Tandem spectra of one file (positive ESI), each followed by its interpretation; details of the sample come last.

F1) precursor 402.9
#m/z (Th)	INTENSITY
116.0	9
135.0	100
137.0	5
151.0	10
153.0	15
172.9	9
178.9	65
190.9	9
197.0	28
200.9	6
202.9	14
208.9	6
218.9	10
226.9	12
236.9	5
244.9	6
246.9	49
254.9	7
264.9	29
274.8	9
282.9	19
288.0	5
Likely inorganic or metal-containing ion. A better scan would help confirm this. (p = 0.78). RT 15.8 min.

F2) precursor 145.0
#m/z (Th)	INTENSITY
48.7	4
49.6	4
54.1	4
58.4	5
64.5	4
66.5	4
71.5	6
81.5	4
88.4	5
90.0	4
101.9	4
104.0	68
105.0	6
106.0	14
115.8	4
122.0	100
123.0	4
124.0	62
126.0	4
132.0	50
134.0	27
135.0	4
Likely inorganic or metal-containing ion. A better scan would help confirm this. (p = 0.54). RT 10.3 min.

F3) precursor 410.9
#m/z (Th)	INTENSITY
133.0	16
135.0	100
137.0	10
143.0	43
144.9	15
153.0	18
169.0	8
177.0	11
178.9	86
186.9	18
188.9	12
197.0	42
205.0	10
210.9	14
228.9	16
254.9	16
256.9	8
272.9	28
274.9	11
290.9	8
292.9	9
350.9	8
Likely inorganic or metal-containing ion. A better scan would help confirm this. (p = 0.75). RT 12.0 min.

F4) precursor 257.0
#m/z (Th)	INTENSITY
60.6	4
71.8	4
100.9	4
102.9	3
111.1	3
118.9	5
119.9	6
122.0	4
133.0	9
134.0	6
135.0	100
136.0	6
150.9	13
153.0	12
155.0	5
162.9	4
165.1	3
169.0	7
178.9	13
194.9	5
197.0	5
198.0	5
Likely inorganic or metal-containing ion. A better scan would help confirm this. (p = 0.76). RT 9.2 min.

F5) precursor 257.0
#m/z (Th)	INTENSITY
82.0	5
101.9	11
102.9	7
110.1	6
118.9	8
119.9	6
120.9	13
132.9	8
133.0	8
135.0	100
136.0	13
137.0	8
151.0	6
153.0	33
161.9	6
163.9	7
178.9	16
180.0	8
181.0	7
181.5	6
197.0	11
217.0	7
Likely inorganic or metal-containing ion. A better scan would help confirm this. (p = 0.77). RT 16.8 min.

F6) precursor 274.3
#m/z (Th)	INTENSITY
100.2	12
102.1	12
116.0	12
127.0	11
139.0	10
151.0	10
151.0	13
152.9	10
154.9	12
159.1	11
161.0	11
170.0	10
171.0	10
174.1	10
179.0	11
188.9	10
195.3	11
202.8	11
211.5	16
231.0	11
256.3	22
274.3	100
Best ion formula, uncertain: C16H36NO2+. A better scan would help confirm this. RT 10.0 min.

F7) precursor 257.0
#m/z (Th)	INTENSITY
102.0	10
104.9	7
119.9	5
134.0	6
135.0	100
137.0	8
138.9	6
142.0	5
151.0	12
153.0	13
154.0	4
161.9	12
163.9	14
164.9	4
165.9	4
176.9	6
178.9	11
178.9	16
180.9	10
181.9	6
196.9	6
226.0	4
Likely inorganic or metal-containing ion. A better scan would help confirm this. (p = 0.74). RT 15.8 min.

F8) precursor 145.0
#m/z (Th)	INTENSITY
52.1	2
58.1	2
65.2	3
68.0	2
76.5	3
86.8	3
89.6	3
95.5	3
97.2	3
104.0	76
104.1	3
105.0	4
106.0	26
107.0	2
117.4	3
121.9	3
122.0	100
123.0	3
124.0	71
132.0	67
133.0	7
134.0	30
Best ion formula, uncertain: C5H2N2NaS+. This spectrum alone may not be enough to confirm it. RT 18.8 min.

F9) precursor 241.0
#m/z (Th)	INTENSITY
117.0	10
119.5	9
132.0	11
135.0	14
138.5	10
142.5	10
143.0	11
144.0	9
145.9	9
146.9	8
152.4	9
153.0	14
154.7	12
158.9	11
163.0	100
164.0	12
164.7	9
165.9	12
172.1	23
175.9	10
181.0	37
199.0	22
Likely inorganic or metal-containing ion. A better scan would help confirm this. (p = 0.62). RT 12.0 min.

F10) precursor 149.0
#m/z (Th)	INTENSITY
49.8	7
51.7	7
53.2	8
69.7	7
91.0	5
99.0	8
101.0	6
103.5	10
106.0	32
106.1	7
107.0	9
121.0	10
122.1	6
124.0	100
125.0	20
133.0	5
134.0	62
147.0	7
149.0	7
Likely inorganic or metal-containing ion. A better scan would help confirm this. (p = 0.71). RT 14.6 min.

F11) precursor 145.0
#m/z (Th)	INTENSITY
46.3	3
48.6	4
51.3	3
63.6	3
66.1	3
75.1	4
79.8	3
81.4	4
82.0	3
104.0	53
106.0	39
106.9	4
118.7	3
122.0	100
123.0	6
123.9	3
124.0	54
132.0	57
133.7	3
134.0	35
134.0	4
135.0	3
Best ion formula, uncertain: C5H2N2NaS+. This spectrum alone may not be enough to confirm it. RT 15.4 min.

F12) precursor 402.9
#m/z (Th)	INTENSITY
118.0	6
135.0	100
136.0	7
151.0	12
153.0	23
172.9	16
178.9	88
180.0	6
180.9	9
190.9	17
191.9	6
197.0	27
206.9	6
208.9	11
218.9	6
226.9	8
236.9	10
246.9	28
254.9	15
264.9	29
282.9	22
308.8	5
Likely inorganic or metal-containing ion. A better scan would help confirm this. (p = 0.78). RT 11.9 min.

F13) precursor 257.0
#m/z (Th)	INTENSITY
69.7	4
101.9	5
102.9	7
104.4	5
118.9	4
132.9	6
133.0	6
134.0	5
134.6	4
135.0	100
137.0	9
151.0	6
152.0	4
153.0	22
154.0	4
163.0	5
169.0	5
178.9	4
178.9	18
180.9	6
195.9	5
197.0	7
Likely inorganic or metal-containing ion. A better scan would help confirm this. (p = 0.69). RT 8.7 min.

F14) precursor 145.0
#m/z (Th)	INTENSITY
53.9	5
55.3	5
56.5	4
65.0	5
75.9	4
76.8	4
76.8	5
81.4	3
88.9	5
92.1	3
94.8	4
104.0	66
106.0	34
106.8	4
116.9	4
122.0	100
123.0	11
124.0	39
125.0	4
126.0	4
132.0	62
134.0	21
Best ion formula, uncertain: C5H2N2NaS+. This spectrum alone may not be enough to confirm it. RT 18.4 min.

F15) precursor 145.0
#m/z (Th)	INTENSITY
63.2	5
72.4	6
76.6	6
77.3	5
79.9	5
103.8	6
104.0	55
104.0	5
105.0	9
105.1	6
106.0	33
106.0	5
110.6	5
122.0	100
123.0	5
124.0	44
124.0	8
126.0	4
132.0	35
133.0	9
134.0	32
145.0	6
Best ion formula, uncertain: C5H2N2NaS+. This spectrum alone may not be enough to confirm it. RT 14.3 min.

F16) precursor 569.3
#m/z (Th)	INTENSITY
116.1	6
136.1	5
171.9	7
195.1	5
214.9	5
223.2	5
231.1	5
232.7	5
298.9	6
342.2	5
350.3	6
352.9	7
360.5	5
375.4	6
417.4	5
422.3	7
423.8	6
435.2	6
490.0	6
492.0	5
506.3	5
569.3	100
Best ion formula, uncertain: C24H50NaO13+. This ion alone may not settle the call. RT 9.5 min.

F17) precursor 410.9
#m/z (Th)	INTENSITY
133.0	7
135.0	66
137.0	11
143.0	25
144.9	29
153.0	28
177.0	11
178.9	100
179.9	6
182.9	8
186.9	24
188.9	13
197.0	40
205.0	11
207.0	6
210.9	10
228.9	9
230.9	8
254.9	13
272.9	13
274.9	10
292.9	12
Likely inorganic or metal-containing ion. A better scan would help confirm this. (p = 0.78). RT 15.9 min.

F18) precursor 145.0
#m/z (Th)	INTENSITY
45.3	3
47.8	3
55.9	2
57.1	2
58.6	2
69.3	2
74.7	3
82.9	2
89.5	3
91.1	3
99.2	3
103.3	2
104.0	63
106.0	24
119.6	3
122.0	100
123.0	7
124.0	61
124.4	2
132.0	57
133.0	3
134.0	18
Best ion formula, uncertain: C5H2N2NaS+. This spectrum alone may not be enough to confirm it. RT 10.8 min.

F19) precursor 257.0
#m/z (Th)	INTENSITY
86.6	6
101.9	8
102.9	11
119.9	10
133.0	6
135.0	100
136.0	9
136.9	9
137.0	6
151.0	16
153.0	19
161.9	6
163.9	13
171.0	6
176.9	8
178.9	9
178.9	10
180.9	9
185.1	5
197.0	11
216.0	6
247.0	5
Likely inorganic or metal-containing ion. A better scan would help confirm this. (p = 0.72). RT 12.5 min.

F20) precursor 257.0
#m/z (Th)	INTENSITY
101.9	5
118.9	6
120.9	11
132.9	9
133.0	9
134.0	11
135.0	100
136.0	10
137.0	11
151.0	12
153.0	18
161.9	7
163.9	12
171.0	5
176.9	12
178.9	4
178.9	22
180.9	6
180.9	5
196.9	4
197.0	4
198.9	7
Likely inorganic or metal-containing ion. A better scan would help confirm this. (p = 0.73). RT 11.9 min.

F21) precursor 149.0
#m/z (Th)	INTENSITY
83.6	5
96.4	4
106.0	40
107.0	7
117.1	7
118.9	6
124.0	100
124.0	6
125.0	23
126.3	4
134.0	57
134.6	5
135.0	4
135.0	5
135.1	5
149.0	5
Likely inorganic or metal-containing ion. A better scan would help confirm this. (p = 0.67). RT 18.6 min.

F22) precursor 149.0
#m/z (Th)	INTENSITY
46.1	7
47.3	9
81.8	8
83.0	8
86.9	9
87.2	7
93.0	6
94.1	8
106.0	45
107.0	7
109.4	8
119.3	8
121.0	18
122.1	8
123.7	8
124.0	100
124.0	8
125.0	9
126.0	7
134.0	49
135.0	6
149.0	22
Likely inorganic or metal-containing ion. A better scan would help confirm this. (p = 0.72). RT 10.6 min.

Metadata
Instrument: maXis
This injection: run type: blank
Dataset: Cave Bacteria Metabolic Profiling
